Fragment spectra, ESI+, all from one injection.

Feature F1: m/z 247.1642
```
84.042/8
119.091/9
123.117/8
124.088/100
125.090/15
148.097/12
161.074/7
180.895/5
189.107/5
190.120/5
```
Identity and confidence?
The ion at 124.088 would be the monomer if this is a proton-bound dimer. Fragments with one fitting formula: 148.097 C6H14NO3+. Eluted at 433 s.

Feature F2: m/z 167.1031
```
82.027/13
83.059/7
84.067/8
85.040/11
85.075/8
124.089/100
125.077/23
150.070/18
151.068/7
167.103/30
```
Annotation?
No confident match or formula. Eluted at 489 s.

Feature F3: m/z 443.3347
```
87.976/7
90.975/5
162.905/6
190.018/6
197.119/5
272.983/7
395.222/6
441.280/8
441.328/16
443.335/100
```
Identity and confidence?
Unknown. Eluted at 541 s.

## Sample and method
Acquired on: impact
Sample: run type: blank; method: C18 reverse phase, ESI positive, Maxis Impact HD
Data set: Malawi Legume Study
